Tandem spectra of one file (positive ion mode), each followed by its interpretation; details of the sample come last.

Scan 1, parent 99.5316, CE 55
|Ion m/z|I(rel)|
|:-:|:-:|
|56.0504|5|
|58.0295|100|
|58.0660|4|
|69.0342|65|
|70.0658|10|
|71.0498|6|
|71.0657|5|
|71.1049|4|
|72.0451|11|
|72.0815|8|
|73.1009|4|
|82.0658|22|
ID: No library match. No confident formula. The spectrum may be mixed. tR 4.1 min.

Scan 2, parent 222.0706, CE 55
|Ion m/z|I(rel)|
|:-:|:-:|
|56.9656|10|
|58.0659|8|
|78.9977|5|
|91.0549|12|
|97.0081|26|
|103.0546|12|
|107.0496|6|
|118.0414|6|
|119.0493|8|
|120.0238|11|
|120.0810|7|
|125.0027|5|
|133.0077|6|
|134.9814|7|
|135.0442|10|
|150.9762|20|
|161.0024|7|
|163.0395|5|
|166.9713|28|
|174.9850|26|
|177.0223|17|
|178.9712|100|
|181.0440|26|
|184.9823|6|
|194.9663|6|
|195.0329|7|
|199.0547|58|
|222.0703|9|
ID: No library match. No confident formula. By mass alone: 120.0810 C8H10N+, 119.0493 C8H7O+, 107.0496 C7H7O+, 103.0546 C8H7+, 91.0549 C7H7+, 58.0659 C3H8N+. tR 4.1 min.

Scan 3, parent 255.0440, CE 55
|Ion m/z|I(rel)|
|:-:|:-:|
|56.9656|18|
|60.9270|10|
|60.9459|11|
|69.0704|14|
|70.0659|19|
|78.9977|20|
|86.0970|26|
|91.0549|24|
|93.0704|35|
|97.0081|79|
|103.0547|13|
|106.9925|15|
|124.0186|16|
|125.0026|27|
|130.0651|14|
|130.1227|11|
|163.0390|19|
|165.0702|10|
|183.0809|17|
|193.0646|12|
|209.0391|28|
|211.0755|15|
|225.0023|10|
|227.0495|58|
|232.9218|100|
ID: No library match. No confident formula. Mass differences fit CO to 227.0495, CH2O2 to 209.0391. By mass alone: 103.0547 C8H7+, 93.0704 C7H9+, 91.0549 C7H7+, 70.0659 C4H8N+, 69.0704 C5H9+. tR 4.1 min.

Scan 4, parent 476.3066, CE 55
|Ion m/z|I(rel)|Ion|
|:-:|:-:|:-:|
|64.9818|7||
|70.0659|25||
|71.0709|8||
|71.0914|8||
|72.0816|12||
|81.0704|7|C6H9+|
|89.0603|100|C4H9O2+|
|110.0471|9||
|120.0813|8||
|130.0652|9||
|133.0863|12|C6H13O3+|
|225.2592|7|C16H33+|
|304.8760|9||
|427.4742|8||
|455.4976|7||
ID: Tentative composition C20H46NO11+. tR 4.1 min.

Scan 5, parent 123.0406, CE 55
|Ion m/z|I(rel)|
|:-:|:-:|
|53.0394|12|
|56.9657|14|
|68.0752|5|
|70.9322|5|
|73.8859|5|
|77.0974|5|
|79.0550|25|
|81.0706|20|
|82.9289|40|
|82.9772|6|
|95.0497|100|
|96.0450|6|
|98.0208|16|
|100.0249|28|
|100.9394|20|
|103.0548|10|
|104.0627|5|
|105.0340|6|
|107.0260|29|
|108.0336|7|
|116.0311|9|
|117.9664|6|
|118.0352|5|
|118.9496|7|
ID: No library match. No confident formula. tR 4.1 min.

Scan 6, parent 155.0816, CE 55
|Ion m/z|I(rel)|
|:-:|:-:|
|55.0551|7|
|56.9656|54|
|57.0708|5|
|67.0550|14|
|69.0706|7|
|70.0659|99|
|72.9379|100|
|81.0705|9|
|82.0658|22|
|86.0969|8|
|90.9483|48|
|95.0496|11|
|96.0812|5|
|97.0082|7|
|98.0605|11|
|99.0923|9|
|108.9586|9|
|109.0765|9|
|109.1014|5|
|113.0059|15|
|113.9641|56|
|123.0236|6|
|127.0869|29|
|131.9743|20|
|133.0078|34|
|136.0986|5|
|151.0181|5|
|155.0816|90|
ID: Tentative composition C7H11N2O2+. The spectrum may be mixed. tR 4.1 min.

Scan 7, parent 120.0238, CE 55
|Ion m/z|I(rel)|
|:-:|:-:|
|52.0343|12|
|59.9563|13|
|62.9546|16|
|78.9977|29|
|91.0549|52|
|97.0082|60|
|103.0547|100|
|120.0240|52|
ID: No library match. No confident formula. tR 4.2 min.

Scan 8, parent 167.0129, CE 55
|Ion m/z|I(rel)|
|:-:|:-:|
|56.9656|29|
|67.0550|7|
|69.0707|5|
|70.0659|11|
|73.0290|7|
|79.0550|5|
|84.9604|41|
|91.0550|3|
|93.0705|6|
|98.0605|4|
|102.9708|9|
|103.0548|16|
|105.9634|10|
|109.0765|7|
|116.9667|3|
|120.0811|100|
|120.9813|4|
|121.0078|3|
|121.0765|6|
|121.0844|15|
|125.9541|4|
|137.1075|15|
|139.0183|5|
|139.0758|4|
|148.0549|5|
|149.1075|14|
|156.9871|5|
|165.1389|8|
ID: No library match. No confident formula. By mass alone: 73.0290 C3H5O2+. tR 4.2 min.

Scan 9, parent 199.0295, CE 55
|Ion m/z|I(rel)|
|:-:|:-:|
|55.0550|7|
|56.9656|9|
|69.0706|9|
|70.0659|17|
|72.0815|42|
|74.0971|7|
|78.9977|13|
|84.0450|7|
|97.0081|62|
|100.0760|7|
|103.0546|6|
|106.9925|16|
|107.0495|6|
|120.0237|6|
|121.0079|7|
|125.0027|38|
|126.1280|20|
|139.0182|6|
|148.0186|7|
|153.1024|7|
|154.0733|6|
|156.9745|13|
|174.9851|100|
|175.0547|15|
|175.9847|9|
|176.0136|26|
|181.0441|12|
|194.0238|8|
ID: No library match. No confident formula. By mass alone: 84.0450 C4H6NO+. tR 4.2 min.

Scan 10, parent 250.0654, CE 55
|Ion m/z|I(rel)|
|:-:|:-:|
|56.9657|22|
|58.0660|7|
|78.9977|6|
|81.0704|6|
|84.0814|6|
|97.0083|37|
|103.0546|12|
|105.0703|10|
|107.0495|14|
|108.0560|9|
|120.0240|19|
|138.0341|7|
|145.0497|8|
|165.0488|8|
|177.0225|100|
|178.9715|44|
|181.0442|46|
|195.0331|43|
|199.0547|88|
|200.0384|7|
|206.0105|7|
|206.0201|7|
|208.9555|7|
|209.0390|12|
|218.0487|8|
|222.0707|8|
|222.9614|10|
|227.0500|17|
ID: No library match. No confident formula. By mass alone: 108.0560 C5H6N3+, 107.0495 C7H7O+, 105.0703 C8H9+, 103.0546 C8H7+, 84.0814 C5H10N+, 81.0704 C6H9+. tR 4.2 min.

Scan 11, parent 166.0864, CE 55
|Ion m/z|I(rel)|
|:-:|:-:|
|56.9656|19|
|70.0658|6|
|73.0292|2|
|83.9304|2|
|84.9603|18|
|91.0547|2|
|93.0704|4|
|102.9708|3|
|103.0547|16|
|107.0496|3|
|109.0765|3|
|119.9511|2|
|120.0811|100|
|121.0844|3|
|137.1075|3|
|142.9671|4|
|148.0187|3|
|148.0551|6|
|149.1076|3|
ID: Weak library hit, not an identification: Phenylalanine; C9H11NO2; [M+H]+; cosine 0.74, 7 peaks. No confident formula. Mass differences fit CH2O2 to 120.0811. By mass alone: 120.0811 C8H10N+, 103.0547 C8H7+, 70.0658 C4H8N+. tR 4.2 min.

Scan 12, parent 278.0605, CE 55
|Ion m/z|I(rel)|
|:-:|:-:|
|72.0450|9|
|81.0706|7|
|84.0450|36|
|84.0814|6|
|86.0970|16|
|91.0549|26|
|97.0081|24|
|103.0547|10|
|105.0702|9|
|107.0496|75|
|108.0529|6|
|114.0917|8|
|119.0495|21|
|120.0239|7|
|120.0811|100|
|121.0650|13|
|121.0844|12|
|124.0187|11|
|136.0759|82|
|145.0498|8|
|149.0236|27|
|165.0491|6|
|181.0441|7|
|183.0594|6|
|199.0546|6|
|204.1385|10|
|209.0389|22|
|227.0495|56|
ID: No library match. No confident formula. By mass alone: 149.0236 C8H5O3+, 136.0759 C8H10NO+, 121.0650 C8H9O+, 120.0811 C8H10N+, 107.0496 C7H7O+, 105.0702 C8H9+, 103.0547 C8H7+, 91.0549 C7H7+, 84.0450 C4H6NO+, 81.0706 C6H9+, 72.0450 C3H6NO+. tR 4.2 min.

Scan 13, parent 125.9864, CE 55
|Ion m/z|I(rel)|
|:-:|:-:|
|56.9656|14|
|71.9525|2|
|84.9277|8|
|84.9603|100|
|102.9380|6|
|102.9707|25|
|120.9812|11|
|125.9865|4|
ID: Reads as calcium adduct ion (CaC3H4NO2+). tR 4.2 min.

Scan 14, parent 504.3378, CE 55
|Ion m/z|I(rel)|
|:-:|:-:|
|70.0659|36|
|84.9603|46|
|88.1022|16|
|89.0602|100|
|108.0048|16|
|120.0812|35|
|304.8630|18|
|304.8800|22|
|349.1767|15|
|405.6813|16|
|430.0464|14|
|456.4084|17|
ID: Composition C22H50NO11+; not identified further. A better scan would help confirm this. tR 4.2 min.

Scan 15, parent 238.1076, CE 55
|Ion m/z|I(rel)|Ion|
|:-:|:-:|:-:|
|56.9656|5||
|70.0660|4||
|83.9764|4||
|84.9604|9||
|91.0549|4|C7H7+|
|93.0705|4||
|97.0083|7||
|103.0548|7|C8H7+|
|120.0811|100|C8H10N+|
|121.0843|3||
|125.9482|3||
|131.9094|3||
|143.9968|4||
|151.0184|3||
|167.0859|4||
|188.0891|3||
|210.9678|3||
|211.0872|3||
ID: Ion C12H16NO4+, likely [M+H]+ of C12H15NO4; structure open. Class: Carboxylic acids and derivatives. A better scan would help confirm this. tR 4.2 min.

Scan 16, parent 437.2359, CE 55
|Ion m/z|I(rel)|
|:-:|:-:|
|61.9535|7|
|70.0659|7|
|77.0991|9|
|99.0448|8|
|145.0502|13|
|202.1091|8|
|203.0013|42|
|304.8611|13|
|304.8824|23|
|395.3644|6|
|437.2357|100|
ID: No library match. No confident formula. By mass alone: 145.0502 C6H9O4+, 99.0448 C5H7O2+, 70.0659 C4H8N+. tR 4.2 min.

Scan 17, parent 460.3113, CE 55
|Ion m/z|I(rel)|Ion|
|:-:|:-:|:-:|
|59.0558|6||
|70.0659|29||
|73.0291|14|C3H5O2+|
|79.0574|8||
|81.0706|9|C6H9+|
|84.0816|12||
|87.0447|11|C4H7O2+|
|89.0603|100|C4H9O2+|
|98.0604|8||
|99.0446|48|C5H7O2+|
|102.0919|9||
|117.1393|7||
|145.0497|12|C6H9O4+|
|159.0652|36|C7H11O4+|
|202.0299|6||
|204.7587|23||
|287.1122|9||
|304.8635|14||
|342.1002|8||
ID: Composition C20H46NO10+; not identified further. A better scan would help confirm this. tR 4.2 min.

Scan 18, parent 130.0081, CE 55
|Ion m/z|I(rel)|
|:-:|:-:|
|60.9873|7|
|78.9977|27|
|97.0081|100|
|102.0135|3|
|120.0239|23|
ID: Reads as aluminium adduct ion (AlC3H5NO3+). tR 4.2 min.

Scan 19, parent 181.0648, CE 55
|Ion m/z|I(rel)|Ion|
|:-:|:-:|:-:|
|103.0547|3||
|152.0622|41|C12H8+•|
|152.9067|2||
|153.0700|91|C12H9+|
|154.0733|4||
|169.0649|4||
|174.9850|23||
|175.9843|2||
|179.0811|4||
|181.0648|100|precursor|
ID: Ion C13H9O+, likely [M+H]+ of C13H8O; structure open. tR 4.2 min.
Ranked candidates for C13H8O [M+H]+: Fluorenone, O=C1c2ccccc2-c2ccccc21 (0.43) | Phenalen-1-one, O=C1C=Cc2cccc3cccc1c23 (0.06) | something else (0.51)

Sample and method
Source: Bacteroides fragilis
Acquired on: Thermo Q-Exactive HF
Preparation in this study: Microbial cells quenched; polyamines Fmoc-derivatized and run on C18 LC-HRMS (positive); polar extracts (MTBE/water) run on ZIC-pHILIC, Q-Exactive HF, 24 h 13C-inulin incubation.
Strain: ATCC 25285
Time: 24 h
Material: microbial cells
Treatment: 13C-labelled inulin tracer
Method: Fmoc-derivatization-LC-HRMS
Study: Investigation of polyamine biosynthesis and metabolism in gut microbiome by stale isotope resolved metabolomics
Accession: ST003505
